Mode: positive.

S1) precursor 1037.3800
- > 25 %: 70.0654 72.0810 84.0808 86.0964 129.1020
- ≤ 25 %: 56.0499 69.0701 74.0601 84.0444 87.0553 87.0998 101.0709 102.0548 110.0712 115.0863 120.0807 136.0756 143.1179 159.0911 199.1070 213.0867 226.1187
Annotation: By mass alone: 159.0911 C10H11N2+, 136.0756 C8H10NO+, 129.1020 C6H13N2O+, 120.0807 C8H10N+, 110.0712 C5H8N3+, 102.0548 C4H8NO2+, 86.0964 C5H12N+, 84.0808 C5H10N+, 84.0444 C4H6NO+, 74.0601 C3H8NO+, 72.0810 C4H10N+, 70.0654 C4H8N+, 69.0701 C5H9+. Possible markers: 136.0756 (tyrosine immonium), 120.0807 (phenylalanine immonium), 86.0964 (leucine or isoleucine immonium). Eluted at 273 s.

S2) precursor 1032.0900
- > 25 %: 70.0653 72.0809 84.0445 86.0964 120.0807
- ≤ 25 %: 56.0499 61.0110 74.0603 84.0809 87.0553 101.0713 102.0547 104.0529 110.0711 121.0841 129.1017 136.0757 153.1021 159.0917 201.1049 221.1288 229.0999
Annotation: By mass alone: 159.0917 C10H11N2+, 153.1021 C8H13N2O+, 136.0757 C8H10NO+, 129.1017 C6H13N2O+, 120.0807 C8H10N+, 110.0711 C5H8N3+, 102.0547 C4H8NO2+, 101.0713 C4H9N2O+, 87.0553 C3H7N2O+, 86.0964 C5H12N+, 84.0809 C5H10N+, 84.0445 C4H6NO+, 74.0603 C3H8NO+, 72.0809 C4H10N+, 70.0653 C4H8N+, 56.0499 C3H6N+. Possible markers: 159.0917 (tryptophan immonium), 120.0807 (phenylalanine immonium), 110.0711 (histidine immonium). Eluted at 275 s.

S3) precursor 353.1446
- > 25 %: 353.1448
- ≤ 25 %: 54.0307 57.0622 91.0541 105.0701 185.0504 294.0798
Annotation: The ion is C25H22P+. Eluted at 284 s.

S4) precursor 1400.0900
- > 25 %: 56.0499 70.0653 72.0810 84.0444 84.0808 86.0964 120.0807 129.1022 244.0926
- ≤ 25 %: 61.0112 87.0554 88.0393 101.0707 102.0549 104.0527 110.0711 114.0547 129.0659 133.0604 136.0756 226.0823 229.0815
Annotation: By mass alone: 136.0756 C8H10NO+, 129.1022 C6H13N2O+, 129.0659 C5H9N2O2+, 120.0807 C8H10N+, 114.0547 C5H8NO2+, 110.0711 C5H8N3+, 102.0549 C4H8NO2+, 101.0707 C4H9N2O+, 88.0393 C3H6NO2+, 87.0554 C3H7N2O+, 86.0964 C5H12N+, 84.0808 C5H10N+, 84.0444 C4H6NO+, 72.0810 C4H10N+, 70.0653 C4H8N+, 56.0499 C3H6N+. Possible markers: 136.0756 (tyrosine immonium), 120.0807 (phenylalanine immonium), 86.0964 (leucine or isoleucine immonium). Eluted at 288 s.

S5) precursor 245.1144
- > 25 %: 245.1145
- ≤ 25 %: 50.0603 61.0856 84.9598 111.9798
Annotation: The ion is C13H18NaO3+. Another ion of the same compound would help confirm this. Eluted at 293 s.

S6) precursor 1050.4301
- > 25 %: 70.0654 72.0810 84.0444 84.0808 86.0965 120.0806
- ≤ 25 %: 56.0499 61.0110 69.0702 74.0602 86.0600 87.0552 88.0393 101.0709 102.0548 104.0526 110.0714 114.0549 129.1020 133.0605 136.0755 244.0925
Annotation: By mass alone: 136.0755 C8H10NO+, 129.1020 C6H13N2O+, 120.0806 C8H10N+, 114.0549 C5H8NO2+, 110.0714 C5H8N3+, 102.0548 C4H8NO2+, 101.0709 C4H9N2O+, 88.0393 C3H6NO2+, 87.0552 C3H7N2O+, 86.0965 C5H12N+, 86.0600 C4H8NO+, 84.0808 C5H10N+, 84.0444 C4H6NO+, 74.0602 C3H8NO+, 72.0810 C4H10N+, 70.0654 C4H8N+, 69.0702 C5H9+, 56.0499 C3H6N+. Possible markers: 136.0755 (tyrosine immonium), 120.0806 (phenylalanine immonium), 86.0965 (leucine or isoleucine immonium). Eluted at 299 s.

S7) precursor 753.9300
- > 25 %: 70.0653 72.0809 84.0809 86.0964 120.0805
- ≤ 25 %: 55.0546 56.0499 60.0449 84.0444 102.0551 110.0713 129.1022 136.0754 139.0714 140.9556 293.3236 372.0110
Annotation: By mass alone: 136.0754 C8H10NO+, 129.1022 C6H13N2O+, 120.0805 C8H10N+, 110.0713 C5H8N3+, 102.0551 C4H8NO2+, 86.0964 C5H12N+, 84.0809 C5H10N+, 84.0444 C4H6NO+, 72.0809 C4H10N+, 70.0653 C4H8N+, 56.0499 C3H6N+. Possible markers: 120.0805 (phenylalanine immonium), 86.0964 (leucine or isoleucine immonium), 84.0809 (lysine or pipecolate immonium). Eluted at 300 s.

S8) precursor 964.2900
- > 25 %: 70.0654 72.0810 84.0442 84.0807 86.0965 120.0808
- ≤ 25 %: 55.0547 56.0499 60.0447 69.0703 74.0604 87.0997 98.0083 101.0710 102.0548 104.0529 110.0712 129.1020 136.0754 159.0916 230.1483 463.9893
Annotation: By mass alone: 159.0916 C10H11N2+, 136.0754 C8H10NO+, 129.1020 C6H13N2O+, 120.0808 C8H10N+, 110.0712 C5H8N3+, 101.0710 C4H9N2O+, 86.0965 C5H12N+, 84.0807 C5H10N+, 84.0442 C4H6NO+, 72.0810 C4H10N+, 70.0654 C4H8N+, 69.0703 C5H9+, 60.0447 C2H6NO+, 56.0499 C3H6N+, 55.0547 C4H7+. Possible markers: 136.0754 (tyrosine immonium), 120.0808 (phenylalanine immonium), 110.0712 (histidine immonium). Eluted at 302 s.

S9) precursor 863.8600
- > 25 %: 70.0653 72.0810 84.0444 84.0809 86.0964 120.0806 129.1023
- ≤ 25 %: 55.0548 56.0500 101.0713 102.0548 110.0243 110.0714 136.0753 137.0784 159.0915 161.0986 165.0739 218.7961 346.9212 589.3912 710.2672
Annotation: By mass alone: 159.0915 C10H11N2+, 136.0753 C8H10NO+, 129.1023 C6H13N2O+, 120.0806 C8H10N+, 110.0714 C5H8N3+, 102.0548 C4H8NO2+, 86.0964 C5H12N+, 84.0809 C5H10N+, 84.0444 C4H6NO+, 72.0810 C4H10N+, 70.0653 C4H8N+. Possible markers: 136.0753 (tyrosine immonium), 120.0806 (phenylalanine immonium), 86.0964 (leucine or isoleucine immonium). Eluted at 306 s.

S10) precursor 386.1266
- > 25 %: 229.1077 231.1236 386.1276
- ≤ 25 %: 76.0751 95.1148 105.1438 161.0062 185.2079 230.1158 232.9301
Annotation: Likely formula C18H19N5O3S ([M+H]+, ion C18H20N5O3S+). Eluted at 309 s.
Ranked candidates for C18H19N5O3S [M+H]+: 30% Nc1ccc(S(=O)(=O)Nc2nc3ccccc3nc2N2CCOCC2)cc1; 70% other
Annotated peaks: m/z 386.1276 C18H20N5O3S+ precursor; m/z 231.1236 C12H15N4O+; m/z 230.1158 C12H14N4O+•; m/z 229.1077 C12H13N4O+; m/z 161.0062 C9H5OS+; m/z 76.0751 C3H10NO+

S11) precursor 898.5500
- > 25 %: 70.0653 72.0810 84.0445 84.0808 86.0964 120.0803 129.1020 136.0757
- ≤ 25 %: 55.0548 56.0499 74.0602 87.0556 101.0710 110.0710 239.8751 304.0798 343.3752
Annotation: By mass alone: 136.0757 C8H10NO+, 129.1020 C6H13N2O+, 120.0803 C8H10N+, 110.0710 C5H8N3+, 101.0710 C4H9N2O+, 87.0556 C3H7N2O+, 86.0964 C5H12N+, 84.0808 C5H10N+, 84.0445 C4H6NO+, 74.0602 C3H8NO+, 72.0810 C4H10N+, 70.0653 C4H8N+, 56.0499 C3H6N+. Possible markers: 136.0757 (tyrosine immonium), 120.0803 (phenylalanine immonium), 110.0710 (histidine immonium). Eluted at 310 s.

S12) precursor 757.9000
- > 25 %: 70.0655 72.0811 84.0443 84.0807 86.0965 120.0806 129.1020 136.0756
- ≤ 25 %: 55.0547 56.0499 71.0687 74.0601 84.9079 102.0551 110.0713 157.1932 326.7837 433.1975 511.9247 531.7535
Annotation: By mass alone: 136.0756 C8H10NO+, 129.1020 C6H13N2O+, 120.0806 C8H10N+, 110.0713 C5H8N3+, 102.0551 C4H8NO2+, 86.0965 C5H12N+, 84.0807 C5H10N+, 84.0443 C4H6NO+, 74.0601 C3H8NO+, 72.0811 C4H10N+, 70.0655 C4H8N+, 56.0499 C3H6N+, 55.0547 C4H7+. Possible markers: 136.0756 (tyrosine immonium), 120.0806 (phenylalanine immonium), 86.0965 (leucine or isoleucine immonium). Eluted at 313 s.

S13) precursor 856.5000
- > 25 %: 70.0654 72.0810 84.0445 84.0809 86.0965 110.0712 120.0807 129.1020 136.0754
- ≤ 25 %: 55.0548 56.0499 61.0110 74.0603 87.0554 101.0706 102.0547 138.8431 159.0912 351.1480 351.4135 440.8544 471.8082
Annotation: By mass alone: 159.0912 C10H11N2+, 136.0754 C8H10NO+, 129.1020 C6H13N2O+, 120.0807 C8H10N+, 110.0712 C5H8N3+, 102.0547 C4H8NO2+, 101.0706 C4H9N2O+, 87.0554 C3H7N2O+, 86.0965 C5H12N+, 84.0809 C5H10N+, 84.0445 C4H6NO+, 74.0603 C3H8NO+, 72.0810 C4H10N+, 70.0654 C4H8N+, 56.0499 C3H6N+. Possible markers: 136.0754 (tyrosine immonium), 120.0807 (phenylalanine immonium), 110.0712 (histidine immonium). Eluted at 317 s.

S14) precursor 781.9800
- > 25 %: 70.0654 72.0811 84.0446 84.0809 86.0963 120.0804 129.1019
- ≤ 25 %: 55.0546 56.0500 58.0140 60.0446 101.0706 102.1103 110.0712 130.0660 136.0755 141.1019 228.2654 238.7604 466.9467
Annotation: By mass alone: 141.1019 C7H13N2O+, 136.0755 C8H10NO+, 129.1019 C6H13N2O+, 120.0804 C8H10N+, 110.0712 C5H8N3+, 101.0706 C4H9N2O+, 86.0963 C5H12N+, 84.0809 C5H10N+, 84.0446 C4H6NO+, 72.0811 C4H10N+, 70.0654 C4H8N+, 60.0446 C2H6NO+, 56.0500 C3H6N+, 55.0546 C4H7+. Possible markers: 120.0804 (phenylalanine immonium), 86.0963 (leucine or isoleucine immonium), 84.0809 (lysine or pipecolate immonium). Eluted at 325 s.

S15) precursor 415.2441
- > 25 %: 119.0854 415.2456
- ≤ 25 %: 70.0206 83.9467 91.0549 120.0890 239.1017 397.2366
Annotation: A weak lead: MG 20:5;O, C23H36O5, [M+Na]+. Another ion of the same compound would help confirm this. Eluted at 340 s.
Annotated peaks: m/z 415.2456 C23H36NaO5+ precursor; m/z 119.0854 C9H11+

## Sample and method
Source: Mus musculus
MS platform: Q Exactive
Preparation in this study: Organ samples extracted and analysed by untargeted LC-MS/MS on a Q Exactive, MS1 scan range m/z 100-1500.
Run details: sex: female
Project: ABX 3D Mouse Plates 22-28
Keywords: 3DMouse
MassIVE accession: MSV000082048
